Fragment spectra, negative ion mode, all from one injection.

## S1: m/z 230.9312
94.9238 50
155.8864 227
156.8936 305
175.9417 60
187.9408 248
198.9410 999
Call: Likely inorganic or metal-containing ion. Confidence 0.80. Observed at 2129 s. Energy setting: 21.5.

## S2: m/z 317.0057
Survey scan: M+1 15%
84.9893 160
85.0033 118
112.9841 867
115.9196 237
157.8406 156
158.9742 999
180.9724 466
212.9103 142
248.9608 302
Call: Likely inorganic or metal-containing ion. Confidence 0.80. Observed at 2130 s. Energy setting: 21.5.

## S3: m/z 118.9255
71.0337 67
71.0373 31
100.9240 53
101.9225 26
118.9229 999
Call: Likely inorganic or metal-containing ion. Confidence 0.80. The spectrum may be mixed. Observed at 2130 s. Energy setting: 21.5.

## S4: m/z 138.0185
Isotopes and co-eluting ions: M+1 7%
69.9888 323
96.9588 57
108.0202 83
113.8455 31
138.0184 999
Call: Likely inorganic or metal-containing ion. This scan alone may not settle the call. Confidence 0.78. Observed at 2131 s. Energy setting: 21.5.

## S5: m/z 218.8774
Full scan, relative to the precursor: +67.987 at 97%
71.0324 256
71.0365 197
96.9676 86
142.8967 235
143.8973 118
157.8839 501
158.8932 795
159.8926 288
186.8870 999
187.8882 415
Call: Likely inorganic or metal-containing ion. Confidence 0.80. Observed at 2131 s. Energy setting: 21.5.

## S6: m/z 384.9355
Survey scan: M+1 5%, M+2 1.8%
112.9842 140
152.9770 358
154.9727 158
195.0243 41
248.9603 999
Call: Likely inorganic or metal-containing ion. Confidence 0.80. Observed at 2133 s. Energy setting: 21.5.

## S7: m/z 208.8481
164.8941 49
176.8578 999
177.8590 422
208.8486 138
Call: Likely inorganic or metal-containing ion. Confidence 0.80. Observed at 2133 s. Energy setting: 21.5.

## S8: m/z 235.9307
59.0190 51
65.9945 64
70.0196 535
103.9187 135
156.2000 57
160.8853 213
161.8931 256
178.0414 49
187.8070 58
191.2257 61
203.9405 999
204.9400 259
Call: Likely inorganic or metal-containing ion. Confidence 0.80. The spectrum may be mixed. Observed at 2134 s. Energy setting: 21.5.

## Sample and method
Sample origin: Solanum lycopersicum
Mass spectrometer: Thermo Q Exactive Plus Orbitrap
Material: roots
Extract: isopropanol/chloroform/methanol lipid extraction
Method: C30 reversed phase, negative mode
Strain: Moneymaker
Treatment: control (no waterlogging)
Study: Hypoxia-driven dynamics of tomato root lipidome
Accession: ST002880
